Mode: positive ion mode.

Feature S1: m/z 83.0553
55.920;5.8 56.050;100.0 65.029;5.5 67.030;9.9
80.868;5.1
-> No formula scored well. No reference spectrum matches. Elutes at 439 s.

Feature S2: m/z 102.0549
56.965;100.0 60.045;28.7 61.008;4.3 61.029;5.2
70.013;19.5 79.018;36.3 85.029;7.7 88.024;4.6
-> Neutral losses: C2H2O to 60.045. Main product ions: 85.029 C4H5O2+, 60.045 C2H6NO+. Ion formula probably C4H8NO2+. Some main peaks are unassigned, so the spectrum may be mixed. Elutes at 439 s.

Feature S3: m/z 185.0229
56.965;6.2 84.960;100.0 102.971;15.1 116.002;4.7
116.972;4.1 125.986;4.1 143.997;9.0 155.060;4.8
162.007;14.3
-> Likely calcium adduct ion: CaC5H9N2O3+. Elutes at 440 s.

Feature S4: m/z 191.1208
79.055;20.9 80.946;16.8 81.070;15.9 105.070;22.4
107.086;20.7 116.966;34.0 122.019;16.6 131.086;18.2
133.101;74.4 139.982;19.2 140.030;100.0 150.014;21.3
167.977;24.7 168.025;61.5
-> No formula scored well. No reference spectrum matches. Elutes at 440 s.

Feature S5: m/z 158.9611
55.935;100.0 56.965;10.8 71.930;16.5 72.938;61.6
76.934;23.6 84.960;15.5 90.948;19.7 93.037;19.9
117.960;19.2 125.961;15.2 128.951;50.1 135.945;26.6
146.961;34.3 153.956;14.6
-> Likely inorganic or metal-containing ion. Elutes at 441 s.

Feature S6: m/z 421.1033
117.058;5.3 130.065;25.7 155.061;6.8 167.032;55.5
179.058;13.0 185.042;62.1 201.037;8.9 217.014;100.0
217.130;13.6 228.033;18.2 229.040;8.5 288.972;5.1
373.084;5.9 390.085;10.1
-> C17H22N2NaO7S+; most likely C17H22N2O7S as [M+Na]+. No structure assigned. Elutes at 441 s.
Candidates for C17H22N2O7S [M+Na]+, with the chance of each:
  0.20 COn1cc(CC(=NO)SC2OC(CO)C(O)C(O)C2O)c2ccccc21 (in silico)
  0.80 something else

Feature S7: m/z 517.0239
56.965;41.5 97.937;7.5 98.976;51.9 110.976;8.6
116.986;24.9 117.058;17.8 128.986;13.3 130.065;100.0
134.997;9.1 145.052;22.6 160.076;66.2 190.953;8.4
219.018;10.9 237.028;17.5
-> Small ions: 130.065 C9H8N+. Commonly read as 130.065 (indole methylene), though other structures fit. No formula scored well. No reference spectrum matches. Elutes at 442 s.

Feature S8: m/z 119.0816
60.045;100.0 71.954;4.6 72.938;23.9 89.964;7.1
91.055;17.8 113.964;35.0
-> Ion formula probably C4H11N2O2+. Elutes at 442 s.

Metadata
Source: Arabidopsis thaliana
MS platform: Q Exactive
Study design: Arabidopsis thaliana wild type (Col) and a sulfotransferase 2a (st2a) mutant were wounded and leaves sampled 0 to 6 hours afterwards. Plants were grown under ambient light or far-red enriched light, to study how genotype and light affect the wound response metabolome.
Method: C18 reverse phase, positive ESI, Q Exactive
Material: leaves
Time: 0 h after wounding
Treatment: wounding
Setting: far-red enriched light
Genotype: wild type (Col)
Extract: methanol-water (1:1)
Study: Athaliana WT mutant 0-6h positive mode
